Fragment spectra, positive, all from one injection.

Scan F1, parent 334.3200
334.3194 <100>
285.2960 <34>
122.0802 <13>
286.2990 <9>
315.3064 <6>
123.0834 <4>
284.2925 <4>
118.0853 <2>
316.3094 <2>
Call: By mass alone: 122.0802 C4H12NO3+, 118.0853 C5H12NO2+. RT 1056 s.

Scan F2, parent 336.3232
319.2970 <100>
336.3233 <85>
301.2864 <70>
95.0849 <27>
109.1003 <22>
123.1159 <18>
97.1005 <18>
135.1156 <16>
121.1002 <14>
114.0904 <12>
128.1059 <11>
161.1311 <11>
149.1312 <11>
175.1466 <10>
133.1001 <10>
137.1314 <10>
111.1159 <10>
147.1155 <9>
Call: Tentatively the lipid FA 22:2 amide (C22H41NO, [M+H]+). Estimated probability 0.81. RT 1053 s.
Peak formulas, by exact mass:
- 95.0849 = C7H11+
- 97.1005 = C7H13+
- 109.1003 = C8H13+
- 111.1159 = C8H15+
- 114.0904 = C6H12NO+
- 121.1002 = C9H13+
- 123.1159 = C9H15+
- 128.1059 = C7H14NO+
- 133.1001 = C10H13+
- 135.1156 = C10H15+
- 137.1314 = C10H17+
- 147.1155 = C11H15+
- 149.1312 = C11H17+
- 161.1311 = C12H17+
- 175.1466 = C13H19+
- 301.2864 = C22H37+ loss of H2O + NH3
- 319.2970 = C22H39O+ loss of NH3
- 336.3233 = C22H42NO+ (precursor)

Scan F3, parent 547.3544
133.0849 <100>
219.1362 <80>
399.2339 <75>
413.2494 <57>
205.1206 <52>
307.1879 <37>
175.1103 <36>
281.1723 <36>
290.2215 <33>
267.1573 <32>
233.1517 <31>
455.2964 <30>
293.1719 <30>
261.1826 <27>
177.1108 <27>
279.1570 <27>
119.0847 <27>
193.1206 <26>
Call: By mass alone: 133.0849 C6H13O3+, 119.0847 C9H11+. Commonly read as 133.0849 (polyethylene glycol unit), though other structures fit. RT 1081 s.

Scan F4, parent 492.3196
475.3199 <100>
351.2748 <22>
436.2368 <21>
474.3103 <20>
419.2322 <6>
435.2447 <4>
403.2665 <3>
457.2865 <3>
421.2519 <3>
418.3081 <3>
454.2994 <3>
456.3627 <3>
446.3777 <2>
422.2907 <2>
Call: Tentative composition C28H47NO4P+. Another ion of the same compound would help confirm this. RT 1083 s.

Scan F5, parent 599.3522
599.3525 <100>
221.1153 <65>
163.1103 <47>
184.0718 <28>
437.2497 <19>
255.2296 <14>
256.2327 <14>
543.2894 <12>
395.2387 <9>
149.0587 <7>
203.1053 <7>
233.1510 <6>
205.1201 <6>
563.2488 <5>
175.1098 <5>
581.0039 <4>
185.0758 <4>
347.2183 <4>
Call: Mass differences fit C4H8 to 543.2894. Candidate ion formulas, none certain: C35H51O8+ 0.79. Top candidate: [M+H]+ of C35H50O8. Assuming C35H51O8+: main product ions: 543.2894 C31H43O8+, 437.2497 C24H37O7+, 395.2387 C22H35O6+, 347.2183 C21H31O4+, 255.2296 C16H31O2+, 233.1510 C15H21O2+, 221.1153 C13H17O3+, 205.1201 C13H17O2+, 203.1053 C13H15O2+, 175.1098 C12H15O+, 163.1103 C11H15O+, 149.0587 C9H9O2+. RT 1064 s.

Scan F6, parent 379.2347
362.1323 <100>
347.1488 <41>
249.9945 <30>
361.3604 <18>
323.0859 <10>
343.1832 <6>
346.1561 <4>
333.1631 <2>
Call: Tentative composition C24H31N2O2+. This scan alone may not settle the call. Much of the strong signal is not assigned to this ion. RT 1101 s.

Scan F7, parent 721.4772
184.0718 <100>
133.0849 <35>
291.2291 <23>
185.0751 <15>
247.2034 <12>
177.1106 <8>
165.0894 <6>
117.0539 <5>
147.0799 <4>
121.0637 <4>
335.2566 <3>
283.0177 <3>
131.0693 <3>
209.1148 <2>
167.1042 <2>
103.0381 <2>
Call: By mass alone: 133.0849 C6H13O3+, 117.0539 C5H9O3+. Commonly read as 133.0849 (polyethylene glycol unit), though other structures fit. RT 1071 s.

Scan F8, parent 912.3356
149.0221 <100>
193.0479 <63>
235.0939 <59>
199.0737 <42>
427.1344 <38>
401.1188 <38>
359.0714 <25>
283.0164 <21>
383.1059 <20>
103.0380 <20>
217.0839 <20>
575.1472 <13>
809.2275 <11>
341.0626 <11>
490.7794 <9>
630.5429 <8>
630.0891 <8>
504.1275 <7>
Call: Tentative composition C49H54NO16+. Estimated probability 0.87. RT 1048 s.
Peak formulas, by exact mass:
- 103.0380 = C4H7O3+
- 149.0221 = C8H5O3+
- 193.0479 = C10H9O4+
- 199.0737 = C13H11O2+
- 217.0839 = C13H13O3+
- 235.0939 = C13H15O4+
- 341.0626 = C18H13O7+
- 401.1188 = C21H21O8+
- 427.1344 = C23H23O8+
- 809.2275 = C43H39NO15+•

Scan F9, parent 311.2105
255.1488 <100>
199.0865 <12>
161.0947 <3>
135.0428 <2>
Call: C18H32O2P+; most likely C18H31O2P as [M+H]+. No structure assigned. Estimated probability 0.79. RT 1037 s.
Possible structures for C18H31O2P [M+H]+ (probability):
- CC(C)(C)c1cc(C(C)(C)C)c(OPO)c(C(C)(C)C)c1 (in silico): 0.15
- something else: 0.85
Peak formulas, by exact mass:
- 199.0865 = C10H16O2P+
- 255.1488 = C14H24O2P+ loss of C4H8

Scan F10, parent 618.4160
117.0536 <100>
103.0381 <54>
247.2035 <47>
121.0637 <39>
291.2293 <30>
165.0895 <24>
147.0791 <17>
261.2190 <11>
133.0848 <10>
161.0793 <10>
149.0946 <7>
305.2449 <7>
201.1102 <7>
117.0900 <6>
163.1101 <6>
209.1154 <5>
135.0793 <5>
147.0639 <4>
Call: [M+NH4]+ of C32H56O10; a weak lead is CCCCCCCCCc1ccc(OCCOCCOCCOCCOCCOCCOCCOCC(=O)OC)cc1 or something close to it. Estimated probability 0.52. RT 1036 s.
Possible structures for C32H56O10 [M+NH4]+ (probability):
- CCCCCCCCCc1ccc(OCCOCCOCCOCCOCCOCCOCCOCC(=O)OC)cc1: 0.35
- CCCCCCCCCc1ccc(OCCOCCOCCOCCOCCOCCOCCOCCC(=O)O)cc1: 0.23
- something else: 0.42
Peak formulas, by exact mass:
- 103.0381 = C4H7O3+
- 117.0536 = C5H9O3+
- 117.0900 = C6H13O2+
- 121.0637 = C8H9O+
- 133.0848 = C6H13O3+
- 135.0793 = C9H11O+
- 147.0791 = C10H11O+
- 149.0946 = C10H13O+
- 161.0793 = C7H13O4+
- 163.1101 = C11H15O+
- 165.0895 = C10H13O2+
- 201.1102 = C10H17O4+
- 209.1154 = C12H17O3+
- 247.2035 = C17H27O+
- 261.2190 = C18H29O+
- 291.2293 = C19H31O2+
- 305.2449 = C20H33O2+

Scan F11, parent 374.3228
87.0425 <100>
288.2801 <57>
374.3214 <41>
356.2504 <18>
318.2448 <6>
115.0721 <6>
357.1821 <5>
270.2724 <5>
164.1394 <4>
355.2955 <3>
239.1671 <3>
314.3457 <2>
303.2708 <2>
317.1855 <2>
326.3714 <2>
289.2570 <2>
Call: Tentative composition C21H44NO4+. This scan alone may not settle the call. Estimated probability 0.76. RT 1070 s.
Peak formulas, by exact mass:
- 87.0425 = C4H7O2+
- 374.3214 = C21H44NO4+ (precursor)

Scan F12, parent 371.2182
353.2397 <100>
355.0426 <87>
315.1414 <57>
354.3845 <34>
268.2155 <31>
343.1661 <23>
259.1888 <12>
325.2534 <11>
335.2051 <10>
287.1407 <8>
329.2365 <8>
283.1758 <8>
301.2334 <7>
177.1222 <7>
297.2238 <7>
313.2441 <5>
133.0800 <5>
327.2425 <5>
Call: Tentative composition C23H31O4+. This scan alone may not settle the call. Much of the strong signal is not assigned to this ion. RT 1073 s.

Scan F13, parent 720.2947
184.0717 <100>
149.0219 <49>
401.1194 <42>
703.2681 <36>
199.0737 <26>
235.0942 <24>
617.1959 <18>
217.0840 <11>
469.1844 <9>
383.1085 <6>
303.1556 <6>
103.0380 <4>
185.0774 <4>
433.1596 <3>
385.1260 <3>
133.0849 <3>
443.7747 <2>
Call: Mass differences fit NH3 to 703.2681. Candidate ion formulas, none certain: C39H46NO12+ 0.73. Assuming C39H46NO12+: fragments: 703.2681 C39H43O12+, 617.1959 C34H33O11+, 401.1194 C21H21O8+, 383.1085 C21H19O7+, 303.1556 C18H23O4+, 235.0942 C13H15O4+, 217.0840 C13H13O3+, 199.0737 C13H11O2+, 149.0219 C8H5O3+, 103.0380 C4H7O3+. RT 1088 s.

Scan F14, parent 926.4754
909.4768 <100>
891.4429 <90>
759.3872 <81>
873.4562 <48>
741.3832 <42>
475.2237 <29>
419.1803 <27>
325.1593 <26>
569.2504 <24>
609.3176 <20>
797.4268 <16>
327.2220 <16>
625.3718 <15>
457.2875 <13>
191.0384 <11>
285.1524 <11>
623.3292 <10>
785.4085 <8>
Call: Ion formula C57H68NO10+; adduct and structure open. Class: Benzene and substituted derivatives. This scan alone may not settle the call. Estimated probability 0.93. RT 1044 s.
Peak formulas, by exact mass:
- 285.1524 = C11H25O8+
- 475.2237 = C33H31O3+
- 569.2504 = C35H37O7+
- 609.3176 = C39H45O6+
- 625.3718 = C40H51NO5+•
- 741.3832 = C44H55NO9+•
- 759.3872 = C51H53NO5+•
- 909.4768 = C57H67NO9+•

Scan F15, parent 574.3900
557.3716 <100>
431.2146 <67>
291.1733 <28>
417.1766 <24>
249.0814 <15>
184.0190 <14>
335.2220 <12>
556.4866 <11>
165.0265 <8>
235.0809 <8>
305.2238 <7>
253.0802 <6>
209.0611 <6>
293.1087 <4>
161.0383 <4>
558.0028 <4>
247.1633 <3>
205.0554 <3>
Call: Ion formula C30H56NO9+; adduct and structure open. This scan alone may not settle the call. RT 1061 s.

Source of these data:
Sample origin: Homo sapiens
Mass spectrometer: LTQ Orbitrap Velos
Study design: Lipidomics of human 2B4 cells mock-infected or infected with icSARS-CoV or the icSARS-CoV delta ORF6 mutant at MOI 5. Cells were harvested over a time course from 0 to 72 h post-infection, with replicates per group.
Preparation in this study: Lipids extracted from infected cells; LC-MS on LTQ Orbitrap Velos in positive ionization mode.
Treatment: icSARS-CoV delta ORF6 mutant infection
Time: 48 h post-infection
Method: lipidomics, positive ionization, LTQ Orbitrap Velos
Material: cells
Dose: MOI 5
Strain: 2B4
Title: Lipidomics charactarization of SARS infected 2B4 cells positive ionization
